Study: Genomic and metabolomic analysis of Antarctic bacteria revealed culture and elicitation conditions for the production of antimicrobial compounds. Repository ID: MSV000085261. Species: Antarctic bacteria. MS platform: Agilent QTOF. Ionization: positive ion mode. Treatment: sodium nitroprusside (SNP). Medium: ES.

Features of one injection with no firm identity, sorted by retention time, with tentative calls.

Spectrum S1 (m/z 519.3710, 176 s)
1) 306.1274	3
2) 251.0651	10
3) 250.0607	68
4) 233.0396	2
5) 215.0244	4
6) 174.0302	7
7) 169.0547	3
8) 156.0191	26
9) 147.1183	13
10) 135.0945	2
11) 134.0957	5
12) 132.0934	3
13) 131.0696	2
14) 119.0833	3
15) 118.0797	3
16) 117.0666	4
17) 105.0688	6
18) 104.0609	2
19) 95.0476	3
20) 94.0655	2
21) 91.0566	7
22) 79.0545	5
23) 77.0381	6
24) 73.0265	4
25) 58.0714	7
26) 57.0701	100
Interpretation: Fragments with one fitting formula: 79.0545 C6H7+, 57.0701 C4H9+.

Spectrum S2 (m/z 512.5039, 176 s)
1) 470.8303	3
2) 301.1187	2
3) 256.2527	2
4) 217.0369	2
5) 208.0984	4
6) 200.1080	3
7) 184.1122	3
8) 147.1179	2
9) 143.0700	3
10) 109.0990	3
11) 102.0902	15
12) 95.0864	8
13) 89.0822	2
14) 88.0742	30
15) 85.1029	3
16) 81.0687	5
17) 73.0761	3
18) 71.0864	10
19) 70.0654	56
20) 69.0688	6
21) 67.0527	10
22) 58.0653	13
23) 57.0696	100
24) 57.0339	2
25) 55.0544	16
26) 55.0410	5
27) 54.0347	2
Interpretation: Candidate ion formulas, none certain: C32H66NO3+ 0.69. If C32H66NO3+: peaks explained: 102.0902 C5H12NO+, 95.0864 C7H11+, 88.0742 C4H10NO+, 81.0687 C6H9+, 71.0864 C5H11+, 70.0654 C4H8N+, 69.0688 C5H9+, 67.0527 C5H7+, 58.0653 C3H8N+, 57.0696 C4H9+, 55.0544 C4H7+.

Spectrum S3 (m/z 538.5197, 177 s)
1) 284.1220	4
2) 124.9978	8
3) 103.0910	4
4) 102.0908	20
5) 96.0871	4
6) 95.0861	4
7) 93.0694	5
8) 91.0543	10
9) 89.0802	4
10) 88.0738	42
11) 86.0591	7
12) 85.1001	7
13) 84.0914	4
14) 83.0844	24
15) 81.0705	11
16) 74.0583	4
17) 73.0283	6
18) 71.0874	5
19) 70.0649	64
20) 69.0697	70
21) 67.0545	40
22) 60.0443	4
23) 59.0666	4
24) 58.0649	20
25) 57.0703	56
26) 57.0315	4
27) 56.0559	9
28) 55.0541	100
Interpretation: Candidate ion formulas, none certain: C34H68NO3+ 0.49. Fragments with one fitting formula: 91.0543 C7H7+, 88.0738 C4H10NO+, 86.0591 C4H8NO+, 85.1001 C6H13+, 83.0844 C6H11+, 81.0705 C6H9+, 73.0283 C3H5O2+, 70.0649 C4H8N+, 69.0697 C5H9+, 67.0545 C5H7+, 58.0649 C3H8N+, 57.0703 C4H9+, 55.0541 C4H7+. Often a marker: 70.0649 (proline immonium); isomers are possible.

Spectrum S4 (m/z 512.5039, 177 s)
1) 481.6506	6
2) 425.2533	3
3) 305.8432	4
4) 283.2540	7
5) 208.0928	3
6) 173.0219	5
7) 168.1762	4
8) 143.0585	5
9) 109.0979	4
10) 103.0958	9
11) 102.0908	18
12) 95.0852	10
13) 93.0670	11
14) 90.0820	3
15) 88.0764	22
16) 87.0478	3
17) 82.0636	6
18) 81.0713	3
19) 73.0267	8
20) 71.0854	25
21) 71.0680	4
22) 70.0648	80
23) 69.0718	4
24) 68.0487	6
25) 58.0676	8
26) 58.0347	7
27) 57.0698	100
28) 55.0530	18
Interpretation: Candidate ion formulas, none certain: C32H66NO3+ 0.75. If C32H66NO3+: fragments: 102.0908 C5H12NO+, 95.0852 C7H11+, 88.0764 C4H10NO+, 82.0636 C5H8N+, 73.0267 C3H5O2+, 71.0854 C5H11+, 70.0648 C4H8N+, 68.0487 C4H6N+, 57.0698 C4H9+, 55.0530 C4H7+.

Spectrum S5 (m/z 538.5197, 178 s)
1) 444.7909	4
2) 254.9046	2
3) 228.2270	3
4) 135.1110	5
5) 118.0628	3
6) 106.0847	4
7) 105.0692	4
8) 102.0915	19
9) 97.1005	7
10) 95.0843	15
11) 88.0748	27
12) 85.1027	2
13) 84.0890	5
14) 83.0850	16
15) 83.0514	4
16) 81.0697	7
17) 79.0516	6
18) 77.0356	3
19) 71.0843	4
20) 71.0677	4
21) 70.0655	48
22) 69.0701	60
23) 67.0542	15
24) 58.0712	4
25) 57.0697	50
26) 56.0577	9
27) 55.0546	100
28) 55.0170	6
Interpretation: Candidate ion formulas, none certain: C34H68NO3+ 0.57. Top candidate: [M+H]+ of C34H67NO3. If C34H68NO3+: peaks explained: 106.0847 C4H12NO2+, 102.0915 C5H12NO+, 97.1005 C7H13+, 95.0843 C7H11+, 88.0748 C4H10NO+, 83.0850 C6H11+, 81.0697 C6H9+, 71.0843 C5H11+, 70.0655 C4H8N+, 69.0701 C5H9+, 67.0542 C5H7+, 57.0697 C4H9+, 55.0546 C4H7+, 55.0170 C3H3O+.

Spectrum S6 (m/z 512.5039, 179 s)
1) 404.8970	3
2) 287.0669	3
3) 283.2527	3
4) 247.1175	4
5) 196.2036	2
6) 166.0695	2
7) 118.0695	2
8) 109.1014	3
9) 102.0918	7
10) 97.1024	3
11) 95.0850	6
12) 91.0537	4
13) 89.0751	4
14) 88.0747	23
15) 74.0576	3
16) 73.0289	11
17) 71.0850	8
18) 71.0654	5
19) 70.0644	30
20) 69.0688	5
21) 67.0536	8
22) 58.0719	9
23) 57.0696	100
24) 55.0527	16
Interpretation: Candidate ion formulas, none certain: C32H66NO3+ 0.74. If C32H66NO3+: main product ions: 102.0918 C5H12NO+, 95.0850 C7H11+, 91.0537 C7H7+, 88.0747 C4H10NO+, 73.0289 C3H5O2+, 71.0850 C5H11+, 70.0644 C4H8N+, 69.0688 C5H9+, 67.0536 C5H7+, 57.0696 C4H9+, 55.0527 C4H7+.

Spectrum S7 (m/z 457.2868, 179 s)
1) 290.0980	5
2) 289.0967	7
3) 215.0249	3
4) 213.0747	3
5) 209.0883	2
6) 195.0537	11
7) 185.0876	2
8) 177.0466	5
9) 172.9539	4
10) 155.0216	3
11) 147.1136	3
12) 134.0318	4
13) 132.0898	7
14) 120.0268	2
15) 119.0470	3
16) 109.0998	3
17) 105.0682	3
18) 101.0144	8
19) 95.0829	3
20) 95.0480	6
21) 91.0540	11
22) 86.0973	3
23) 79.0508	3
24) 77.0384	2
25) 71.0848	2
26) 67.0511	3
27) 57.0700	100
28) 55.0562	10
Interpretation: Ion formula probably C28H42O3P+. This ion alone may not settle the call.
Peak assignments: 57.0700: C4H9+; 91.0540: C7H7+; 289.0967: C16H18O3P+

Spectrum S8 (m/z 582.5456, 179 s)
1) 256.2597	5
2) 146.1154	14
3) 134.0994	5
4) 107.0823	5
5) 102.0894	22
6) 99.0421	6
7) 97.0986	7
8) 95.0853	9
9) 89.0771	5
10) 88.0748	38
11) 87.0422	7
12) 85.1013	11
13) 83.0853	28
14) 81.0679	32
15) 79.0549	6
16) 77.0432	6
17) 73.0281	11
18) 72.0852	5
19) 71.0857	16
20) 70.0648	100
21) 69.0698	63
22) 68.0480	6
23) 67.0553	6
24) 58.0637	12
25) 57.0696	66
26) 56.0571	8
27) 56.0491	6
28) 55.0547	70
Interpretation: Ion formula probably C36H72NO4+.
Peak assignments: 55.0547: C4H7+; 56.0491: C3H6N+; 57.0696: C4H9+; 58.0637: C3H8N+; 67.0553: C5H7+; 68.0480: C4H6N+; 69.0698: C5H9+; 70.0648: C4H8N+; 71.0857: C5H11+; 73.0281: C3H5O2+; 79.0549: C6H7+; 83.0853: C6H11+; 85.1013: C6H13+; 87.0422: C4H7O2+; 88.0748: C4H10NO+; 95.0853: C7H11+; 99.0421: C5H7O2+; 102.0894: C5H12NO+

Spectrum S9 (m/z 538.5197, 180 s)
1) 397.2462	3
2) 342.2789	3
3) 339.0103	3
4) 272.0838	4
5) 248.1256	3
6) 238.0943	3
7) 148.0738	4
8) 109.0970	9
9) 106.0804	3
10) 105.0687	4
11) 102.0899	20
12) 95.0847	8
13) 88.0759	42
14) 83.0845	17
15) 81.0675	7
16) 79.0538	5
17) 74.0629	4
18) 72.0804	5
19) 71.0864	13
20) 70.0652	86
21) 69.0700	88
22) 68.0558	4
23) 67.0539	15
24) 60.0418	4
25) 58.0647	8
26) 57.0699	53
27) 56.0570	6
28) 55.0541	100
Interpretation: Candidate ion formulas, none certain: C34H68NO3+ 0.56. Top candidate: [M+H]+ of C34H67NO3. If C34H68NO3+: fragment formulas: 105.0687 C8H9+, 102.0899 C5H12NO+, 95.0847 C7H11+, 88.0759 C4H10NO+, 83.0845 C6H11+, 79.0538 C6H7+, 72.0804 C4H10N+, 71.0864 C5H11+, 70.0652 C4H8N+, 69.0700 C5H9+, 67.0539 C5H7+, 58.0647 C3H8N+, 57.0699 C4H9+, 55.0541 C4H7+.

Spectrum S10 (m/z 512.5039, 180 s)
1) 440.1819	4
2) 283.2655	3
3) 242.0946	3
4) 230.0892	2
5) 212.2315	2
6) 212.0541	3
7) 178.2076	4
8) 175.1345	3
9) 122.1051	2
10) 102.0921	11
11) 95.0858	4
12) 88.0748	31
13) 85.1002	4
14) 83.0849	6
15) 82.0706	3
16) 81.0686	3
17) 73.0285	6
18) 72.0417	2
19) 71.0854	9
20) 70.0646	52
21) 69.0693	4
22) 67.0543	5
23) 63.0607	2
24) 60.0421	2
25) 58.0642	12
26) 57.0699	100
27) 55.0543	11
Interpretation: Candidate ion formulas, none certain: C32H66NO3+ 0.64. If C32H66NO3+: fragment formulas: 102.0921 C5H12NO+, 95.0858 C7H11+, 88.0748 C4H10NO+, 85.1002 C6H13+, 83.0849 C6H11+, 73.0285 C3H5O2+, 71.0854 C5H11+, 70.0646 C4H8N+, 69.0693 C5H9+, 67.0543 C5H7+, 58.0642 C3H8N+, 57.0699 C4H9+, 55.0543 C4H7+.

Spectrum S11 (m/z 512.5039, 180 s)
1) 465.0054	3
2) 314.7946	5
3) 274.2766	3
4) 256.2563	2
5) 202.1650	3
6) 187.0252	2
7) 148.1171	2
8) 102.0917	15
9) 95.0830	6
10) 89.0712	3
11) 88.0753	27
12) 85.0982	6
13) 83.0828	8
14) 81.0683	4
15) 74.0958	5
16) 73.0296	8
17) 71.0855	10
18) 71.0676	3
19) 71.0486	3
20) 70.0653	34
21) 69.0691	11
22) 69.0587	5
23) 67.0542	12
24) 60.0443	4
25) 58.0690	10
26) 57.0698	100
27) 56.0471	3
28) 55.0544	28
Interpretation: Candidate ion formulas, none certain: C32H66NO3+ 0.68. If C32H66NO3+: peaks explained: 102.0917 C5H12NO+, 88.0753 C4H10NO+, 81.0683 C6H9+, 74.0958 C4H12N+, 73.0296 C3H5O2+, 71.0855 C5H11+, 70.0653 C4H8N+, 69.0691 C5H9+, 67.0542 C5H7+, 57.0698 C4H9+, 55.0544 C4H7+.

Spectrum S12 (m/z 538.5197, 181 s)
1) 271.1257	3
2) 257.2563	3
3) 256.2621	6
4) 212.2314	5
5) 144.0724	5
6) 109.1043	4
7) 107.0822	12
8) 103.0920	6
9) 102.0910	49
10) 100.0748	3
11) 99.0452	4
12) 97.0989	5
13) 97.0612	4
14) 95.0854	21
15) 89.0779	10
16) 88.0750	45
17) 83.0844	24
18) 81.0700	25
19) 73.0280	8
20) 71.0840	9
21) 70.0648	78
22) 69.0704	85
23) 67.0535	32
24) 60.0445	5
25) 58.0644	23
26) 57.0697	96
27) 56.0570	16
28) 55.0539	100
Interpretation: Candidate ion formulas, none certain: C34H68NO3+ 0.43. Fragments with one fitting formula: 95.0854 C7H11+, 88.0750 C4H10NO+, 83.0844 C6H11+, 81.0700 C6H9+, 73.0280 C3H5O2+, 71.0840 C5H11+, 70.0648 C4H8N+, 69.0704 C5H9+, 58.0644 C3H8N+, 57.0697 C4H9+, 55.0539 C4H7+. Often a marker: 70.0648 (proline immonium); isomers are possible.

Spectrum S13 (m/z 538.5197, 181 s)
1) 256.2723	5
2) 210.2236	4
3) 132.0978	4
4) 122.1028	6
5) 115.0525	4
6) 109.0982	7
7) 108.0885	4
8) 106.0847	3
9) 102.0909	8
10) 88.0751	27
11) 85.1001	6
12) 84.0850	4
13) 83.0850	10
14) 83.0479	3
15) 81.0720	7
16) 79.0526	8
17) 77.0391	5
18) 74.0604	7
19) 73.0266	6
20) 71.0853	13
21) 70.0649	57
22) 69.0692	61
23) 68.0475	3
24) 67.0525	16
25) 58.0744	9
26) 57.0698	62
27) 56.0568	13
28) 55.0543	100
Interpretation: Candidate ion formulas, none certain: C34H68NO3+ 0.60. Top candidate: [M+H]+ of C34H67NO3. If C34H68NO3+: peaks explained: 102.0909 C5H12NO+, 88.0751 C4H10NO+, 85.1001 C6H13+, 83.0850 C6H11+, 79.0526 C6H7+, 77.0391 C6H5+, 74.0604 C3H8NO+, 73.0266 C3H5O2+, 71.0853 C5H11+, 70.0649 C4H8N+, 69.0692 C5H9+, 67.0525 C5H7+, 57.0698 C4H9+, 55.0543 C4H7+.

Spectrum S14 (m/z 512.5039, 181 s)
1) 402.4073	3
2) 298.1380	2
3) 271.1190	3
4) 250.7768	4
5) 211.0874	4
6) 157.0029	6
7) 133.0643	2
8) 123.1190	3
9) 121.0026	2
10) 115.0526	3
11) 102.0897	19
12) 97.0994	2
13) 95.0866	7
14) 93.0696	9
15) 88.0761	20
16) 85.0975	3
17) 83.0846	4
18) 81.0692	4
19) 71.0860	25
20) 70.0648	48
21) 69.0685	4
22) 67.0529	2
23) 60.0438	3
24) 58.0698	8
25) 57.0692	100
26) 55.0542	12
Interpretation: Candidate ion formulas, none certain: C32H66NO3+ 0.71. If C32H66NO3+: assigned ions: 102.0897 C5H12NO+, 95.0866 C7H11+, 93.0696 C7H9+, 88.0761 C4H10NO+, 81.0692 C6H9+, 71.0860 C5H11+, 70.0648 C4H8N+, 57.0692 C4H9+, 55.0542 C4H7+.

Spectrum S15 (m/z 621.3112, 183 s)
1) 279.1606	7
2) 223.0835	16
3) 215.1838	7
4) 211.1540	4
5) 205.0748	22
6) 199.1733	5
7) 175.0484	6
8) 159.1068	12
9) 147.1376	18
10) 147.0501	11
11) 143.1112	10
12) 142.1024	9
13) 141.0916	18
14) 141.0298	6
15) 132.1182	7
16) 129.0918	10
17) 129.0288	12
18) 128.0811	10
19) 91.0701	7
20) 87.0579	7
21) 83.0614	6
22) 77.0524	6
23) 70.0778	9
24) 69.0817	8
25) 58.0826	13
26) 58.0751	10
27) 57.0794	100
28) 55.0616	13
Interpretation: Fragments with one fitting formula: 147.1376 C8H19O2+, 129.0918 C7H13O2+, 83.0614 C4H7N2+.

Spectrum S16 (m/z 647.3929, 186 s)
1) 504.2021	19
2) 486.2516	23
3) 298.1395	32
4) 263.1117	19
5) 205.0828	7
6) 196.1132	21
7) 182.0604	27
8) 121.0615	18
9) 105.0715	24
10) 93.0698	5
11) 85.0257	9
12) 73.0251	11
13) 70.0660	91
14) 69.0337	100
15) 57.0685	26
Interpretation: Fragments with one fitting formula: 93.0698 C7H9+, 70.0660 C4H8N+, 57.0685 C4H9+. Often a marker: 70.0660 (proline immonium); isomers are possible.

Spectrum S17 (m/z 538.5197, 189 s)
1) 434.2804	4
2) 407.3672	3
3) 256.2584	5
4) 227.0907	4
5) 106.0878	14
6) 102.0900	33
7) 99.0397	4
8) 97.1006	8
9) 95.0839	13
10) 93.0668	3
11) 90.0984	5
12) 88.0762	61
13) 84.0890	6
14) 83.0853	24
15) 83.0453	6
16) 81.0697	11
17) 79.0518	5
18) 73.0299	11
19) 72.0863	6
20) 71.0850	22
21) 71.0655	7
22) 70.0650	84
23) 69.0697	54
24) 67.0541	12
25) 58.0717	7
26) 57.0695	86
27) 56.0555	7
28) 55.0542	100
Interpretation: Candidate ion formulas, none certain: C34H68NO3+ 0.41. Fragments with one fitting formula: 97.1006 C7H13+, 88.0762 C4H10NO+, 83.0853 C6H11+, 81.0697 C6H9+, 71.0850 C5H11+, 70.0650 C4H8N+, 69.0697 C5H9+, 67.0541 C5H7+, 57.0695 C4H9+, 55.0542 C4H7+. Often a marker: 70.0650 (proline immonium); isomers are possible.

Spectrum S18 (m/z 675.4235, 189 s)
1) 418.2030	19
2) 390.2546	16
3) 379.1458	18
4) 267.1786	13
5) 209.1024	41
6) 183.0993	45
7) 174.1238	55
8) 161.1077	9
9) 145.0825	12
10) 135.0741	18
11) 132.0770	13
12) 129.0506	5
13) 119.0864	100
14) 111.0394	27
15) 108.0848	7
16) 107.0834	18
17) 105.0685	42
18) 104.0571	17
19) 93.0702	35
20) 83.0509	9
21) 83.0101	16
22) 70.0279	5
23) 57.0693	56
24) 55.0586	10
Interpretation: Fragments with one fitting formula: 93.0702 C7H9+, 57.0693 C4H9+.

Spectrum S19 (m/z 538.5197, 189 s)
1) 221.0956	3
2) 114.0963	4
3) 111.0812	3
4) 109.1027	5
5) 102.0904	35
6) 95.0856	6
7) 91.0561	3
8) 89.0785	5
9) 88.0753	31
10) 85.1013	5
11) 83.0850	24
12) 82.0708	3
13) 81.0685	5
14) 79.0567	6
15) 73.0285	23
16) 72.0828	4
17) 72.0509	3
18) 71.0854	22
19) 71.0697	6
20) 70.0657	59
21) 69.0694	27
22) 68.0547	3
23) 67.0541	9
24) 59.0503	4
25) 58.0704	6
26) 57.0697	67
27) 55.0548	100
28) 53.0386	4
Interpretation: Candidate ion formulas, none certain: C34H68NO3+ 0.49. Fragments with one fitting formula: 95.0856 C7H11+, 88.0753 C4H10NO+, 83.0850 C6H11+, 73.0285 C3H5O2+, 71.0854 C5H11+, 70.0657 C4H8N+, 69.0694 C5H9+, 67.0541 C5H7+, 57.0697 C4H9+, 55.0548 C4H7+. Often a marker: 70.0657 (proline immonium); isomers are possible.
